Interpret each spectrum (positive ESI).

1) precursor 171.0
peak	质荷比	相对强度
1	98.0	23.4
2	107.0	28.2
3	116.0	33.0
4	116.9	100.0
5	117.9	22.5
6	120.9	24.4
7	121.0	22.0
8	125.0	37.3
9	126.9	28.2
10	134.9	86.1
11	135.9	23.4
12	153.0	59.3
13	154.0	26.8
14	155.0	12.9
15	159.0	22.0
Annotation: Likely inorganic or metal-containing ion. Estimated probability 0.65. RT = 2.7 min

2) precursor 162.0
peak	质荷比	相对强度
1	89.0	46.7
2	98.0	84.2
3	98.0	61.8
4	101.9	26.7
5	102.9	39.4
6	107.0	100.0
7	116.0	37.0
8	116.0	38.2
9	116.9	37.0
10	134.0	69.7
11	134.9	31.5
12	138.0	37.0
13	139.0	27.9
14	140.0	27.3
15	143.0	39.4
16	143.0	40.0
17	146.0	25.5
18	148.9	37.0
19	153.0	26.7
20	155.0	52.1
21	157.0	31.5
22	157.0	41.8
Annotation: Likely inorganic or metal-containing ion. Estimated probability 0.65. RT = 2.7 min

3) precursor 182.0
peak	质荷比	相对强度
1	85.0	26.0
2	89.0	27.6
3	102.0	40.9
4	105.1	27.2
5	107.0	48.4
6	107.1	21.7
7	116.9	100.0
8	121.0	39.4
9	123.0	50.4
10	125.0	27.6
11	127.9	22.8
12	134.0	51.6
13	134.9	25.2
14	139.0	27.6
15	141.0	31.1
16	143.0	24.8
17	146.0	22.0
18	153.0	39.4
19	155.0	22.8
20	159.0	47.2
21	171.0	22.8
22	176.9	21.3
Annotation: Likely inorganic or metal-containing ion. Estimated probability 0.65. RT = 2.9 min

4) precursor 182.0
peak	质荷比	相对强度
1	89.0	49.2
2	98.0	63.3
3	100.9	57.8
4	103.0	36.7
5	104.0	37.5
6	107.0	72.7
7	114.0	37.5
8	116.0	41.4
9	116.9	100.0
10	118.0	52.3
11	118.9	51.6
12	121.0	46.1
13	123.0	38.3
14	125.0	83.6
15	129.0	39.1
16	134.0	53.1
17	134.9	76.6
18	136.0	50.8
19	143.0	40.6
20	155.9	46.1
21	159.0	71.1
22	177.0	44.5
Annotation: Likely inorganic or metal-containing ion. Estimated probability 0.65. RT = 2.8 min

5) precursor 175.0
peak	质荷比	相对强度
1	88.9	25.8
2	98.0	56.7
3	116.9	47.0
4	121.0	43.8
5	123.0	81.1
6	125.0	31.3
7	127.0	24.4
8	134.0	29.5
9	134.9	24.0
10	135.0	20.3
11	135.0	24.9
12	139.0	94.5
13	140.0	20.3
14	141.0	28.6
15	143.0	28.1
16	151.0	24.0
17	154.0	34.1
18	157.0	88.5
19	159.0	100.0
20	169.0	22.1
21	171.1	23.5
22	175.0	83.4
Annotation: Likely inorganic or metal-containing ion. Estimated probability 0.80. RT = 2.8 min

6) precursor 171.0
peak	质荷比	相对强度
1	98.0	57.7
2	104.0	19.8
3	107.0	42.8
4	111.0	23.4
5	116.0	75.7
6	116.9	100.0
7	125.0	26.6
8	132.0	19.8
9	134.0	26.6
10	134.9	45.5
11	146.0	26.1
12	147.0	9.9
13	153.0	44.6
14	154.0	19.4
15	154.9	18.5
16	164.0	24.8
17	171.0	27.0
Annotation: Likely inorganic or metal-containing ion. Estimated probability 0.80. RT = 2.8 min

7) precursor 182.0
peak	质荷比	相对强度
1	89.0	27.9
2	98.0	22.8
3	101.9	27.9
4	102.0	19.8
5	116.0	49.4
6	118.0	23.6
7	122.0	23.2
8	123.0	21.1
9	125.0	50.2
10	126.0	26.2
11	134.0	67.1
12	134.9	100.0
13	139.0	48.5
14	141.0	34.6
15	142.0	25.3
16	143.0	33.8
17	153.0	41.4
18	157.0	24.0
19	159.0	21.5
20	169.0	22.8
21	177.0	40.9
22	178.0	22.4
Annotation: Likely inorganic or metal-containing ion. Estimated probability 0.65. RT = 2.8 min

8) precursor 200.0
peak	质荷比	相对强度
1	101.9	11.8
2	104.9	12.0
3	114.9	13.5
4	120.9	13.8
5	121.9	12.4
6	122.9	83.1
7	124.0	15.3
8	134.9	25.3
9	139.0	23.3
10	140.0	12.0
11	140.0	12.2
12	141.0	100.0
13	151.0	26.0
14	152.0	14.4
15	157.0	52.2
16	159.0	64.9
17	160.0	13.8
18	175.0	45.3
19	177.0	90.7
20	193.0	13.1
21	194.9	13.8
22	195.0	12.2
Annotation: Likely inorganic or metal-containing ion. Estimated probability 0.80. RT = 2.7 min

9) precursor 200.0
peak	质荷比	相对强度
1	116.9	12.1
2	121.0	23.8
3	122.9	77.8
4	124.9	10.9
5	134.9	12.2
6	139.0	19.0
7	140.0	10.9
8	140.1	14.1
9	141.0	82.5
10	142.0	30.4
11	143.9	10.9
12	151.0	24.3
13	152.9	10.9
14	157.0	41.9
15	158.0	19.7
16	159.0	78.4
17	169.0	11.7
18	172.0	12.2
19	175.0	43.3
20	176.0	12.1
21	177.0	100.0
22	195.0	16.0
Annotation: Likely inorganic or metal-containing ion. Estimated probability 0.80. RT = 2.8 min

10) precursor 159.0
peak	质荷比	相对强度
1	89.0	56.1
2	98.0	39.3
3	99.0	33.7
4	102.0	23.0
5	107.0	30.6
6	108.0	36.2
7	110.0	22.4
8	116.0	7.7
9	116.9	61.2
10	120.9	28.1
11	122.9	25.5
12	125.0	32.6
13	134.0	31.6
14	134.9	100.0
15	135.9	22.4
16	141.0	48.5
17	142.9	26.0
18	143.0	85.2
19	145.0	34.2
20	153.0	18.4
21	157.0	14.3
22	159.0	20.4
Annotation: Likely inorganic or metal-containing ion. Estimated probability 0.65. RT = 2.8 min

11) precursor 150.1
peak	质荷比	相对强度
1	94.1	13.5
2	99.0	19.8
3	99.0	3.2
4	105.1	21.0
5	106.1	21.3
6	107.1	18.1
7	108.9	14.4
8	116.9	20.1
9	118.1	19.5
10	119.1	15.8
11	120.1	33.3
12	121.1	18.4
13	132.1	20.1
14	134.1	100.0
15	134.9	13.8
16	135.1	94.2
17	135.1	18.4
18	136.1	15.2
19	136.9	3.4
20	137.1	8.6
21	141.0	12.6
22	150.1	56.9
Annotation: Tentative composition C10H16N+. A better scan would help confirm this. RT = 2.8 min

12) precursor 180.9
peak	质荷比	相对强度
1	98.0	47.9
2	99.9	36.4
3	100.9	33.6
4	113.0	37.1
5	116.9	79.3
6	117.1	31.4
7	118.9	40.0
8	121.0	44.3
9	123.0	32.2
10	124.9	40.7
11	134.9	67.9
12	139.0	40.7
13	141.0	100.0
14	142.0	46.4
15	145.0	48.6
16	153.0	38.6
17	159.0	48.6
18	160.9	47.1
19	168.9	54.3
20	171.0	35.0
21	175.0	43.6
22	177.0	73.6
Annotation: Likely inorganic or metal-containing ion. Estimated probability 0.65. RT = 2.7 min

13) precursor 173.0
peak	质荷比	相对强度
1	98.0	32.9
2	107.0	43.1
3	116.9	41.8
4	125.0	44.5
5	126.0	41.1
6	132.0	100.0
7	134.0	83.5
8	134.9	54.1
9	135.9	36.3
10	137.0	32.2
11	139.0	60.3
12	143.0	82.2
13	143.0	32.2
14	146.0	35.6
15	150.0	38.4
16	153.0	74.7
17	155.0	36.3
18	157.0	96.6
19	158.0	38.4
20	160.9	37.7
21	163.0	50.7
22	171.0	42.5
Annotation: Likely inorganic or metal-containing ion. Estimated probability 0.65. RT = 2.7 min

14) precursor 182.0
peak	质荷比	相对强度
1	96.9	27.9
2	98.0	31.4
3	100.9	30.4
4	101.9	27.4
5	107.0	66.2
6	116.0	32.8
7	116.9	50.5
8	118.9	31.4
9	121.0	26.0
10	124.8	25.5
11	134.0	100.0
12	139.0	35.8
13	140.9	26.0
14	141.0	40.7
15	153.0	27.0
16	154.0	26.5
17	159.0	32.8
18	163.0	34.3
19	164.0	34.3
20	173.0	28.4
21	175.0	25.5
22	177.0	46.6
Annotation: Likely inorganic or metal-containing ion. Estimated probability 0.65. RT = 2.9 min

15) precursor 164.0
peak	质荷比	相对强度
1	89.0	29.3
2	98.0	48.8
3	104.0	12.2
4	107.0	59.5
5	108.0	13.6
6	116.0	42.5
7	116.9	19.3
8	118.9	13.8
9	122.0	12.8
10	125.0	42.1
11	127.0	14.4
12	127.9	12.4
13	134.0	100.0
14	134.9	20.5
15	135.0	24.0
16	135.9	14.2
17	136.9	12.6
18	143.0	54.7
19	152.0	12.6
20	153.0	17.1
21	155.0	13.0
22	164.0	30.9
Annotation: Likely inorganic or metal-containing ion. Estimated probability 0.80. RT = 2.9 min

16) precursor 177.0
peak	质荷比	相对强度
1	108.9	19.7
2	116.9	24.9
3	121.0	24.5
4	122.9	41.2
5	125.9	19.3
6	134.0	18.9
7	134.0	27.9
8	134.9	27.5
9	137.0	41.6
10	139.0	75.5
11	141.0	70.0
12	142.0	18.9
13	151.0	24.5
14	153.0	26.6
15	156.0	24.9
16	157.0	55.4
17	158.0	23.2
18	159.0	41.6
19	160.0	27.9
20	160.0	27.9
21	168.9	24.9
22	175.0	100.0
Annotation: Likely inorganic or metal-containing ion. Estimated probability 0.65. RT = 2.7 min

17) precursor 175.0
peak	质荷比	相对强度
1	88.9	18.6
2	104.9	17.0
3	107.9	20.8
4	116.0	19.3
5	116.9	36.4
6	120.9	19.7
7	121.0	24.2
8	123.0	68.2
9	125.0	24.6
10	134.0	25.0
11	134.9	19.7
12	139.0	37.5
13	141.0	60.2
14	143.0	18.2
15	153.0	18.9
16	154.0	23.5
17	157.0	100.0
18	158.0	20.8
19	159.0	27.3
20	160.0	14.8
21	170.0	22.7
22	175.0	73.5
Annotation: Likely inorganic or metal-containing ion. Estimated probability 0.80. RT = 2.8 min

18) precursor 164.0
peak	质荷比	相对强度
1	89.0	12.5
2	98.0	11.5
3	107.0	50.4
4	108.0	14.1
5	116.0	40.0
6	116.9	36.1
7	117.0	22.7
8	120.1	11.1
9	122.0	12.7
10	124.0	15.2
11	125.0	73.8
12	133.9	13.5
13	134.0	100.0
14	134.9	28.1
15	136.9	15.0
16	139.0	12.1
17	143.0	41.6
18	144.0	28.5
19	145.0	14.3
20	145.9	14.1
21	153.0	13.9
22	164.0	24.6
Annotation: Likely inorganic or metal-containing ion. Estimated probability 0.80. RT = 2.8 min

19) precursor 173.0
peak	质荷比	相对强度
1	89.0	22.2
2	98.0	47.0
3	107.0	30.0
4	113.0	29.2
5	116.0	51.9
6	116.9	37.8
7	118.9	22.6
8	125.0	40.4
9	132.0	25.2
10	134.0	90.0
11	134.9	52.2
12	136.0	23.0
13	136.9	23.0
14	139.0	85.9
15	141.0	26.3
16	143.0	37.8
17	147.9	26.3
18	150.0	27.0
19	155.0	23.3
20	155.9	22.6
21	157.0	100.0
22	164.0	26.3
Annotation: Likely inorganic or metal-containing ion. Estimated probability 0.65. RT = 2.7 min

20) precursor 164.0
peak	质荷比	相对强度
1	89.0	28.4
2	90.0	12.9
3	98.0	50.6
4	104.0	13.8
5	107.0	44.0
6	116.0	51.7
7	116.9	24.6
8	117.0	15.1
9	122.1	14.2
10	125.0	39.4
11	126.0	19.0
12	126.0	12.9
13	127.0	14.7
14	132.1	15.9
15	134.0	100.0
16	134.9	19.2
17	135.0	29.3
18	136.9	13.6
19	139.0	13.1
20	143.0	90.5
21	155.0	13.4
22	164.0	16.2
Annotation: Likely inorganic or metal-containing ion. Estimated probability 0.80. RT = 2.8 min

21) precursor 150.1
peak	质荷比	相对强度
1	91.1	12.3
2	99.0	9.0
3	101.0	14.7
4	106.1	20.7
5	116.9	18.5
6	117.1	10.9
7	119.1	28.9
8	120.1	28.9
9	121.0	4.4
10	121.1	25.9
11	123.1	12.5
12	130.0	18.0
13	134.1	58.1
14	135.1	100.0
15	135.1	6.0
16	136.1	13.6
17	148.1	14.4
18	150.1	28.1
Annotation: Tentative composition C10H16N+. A better scan would help confirm this. Estimated probability 0.67. RT = 2.8 min

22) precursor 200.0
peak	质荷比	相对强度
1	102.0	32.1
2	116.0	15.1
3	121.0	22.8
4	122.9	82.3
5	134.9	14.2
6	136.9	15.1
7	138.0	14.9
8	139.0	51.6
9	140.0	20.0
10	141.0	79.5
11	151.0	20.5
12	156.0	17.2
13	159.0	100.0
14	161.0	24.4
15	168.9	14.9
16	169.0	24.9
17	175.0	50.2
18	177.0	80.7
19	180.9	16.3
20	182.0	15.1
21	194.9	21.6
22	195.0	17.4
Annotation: Likely inorganic or metal-containing ion. Estimated probability 0.80. RT = 2.9 min
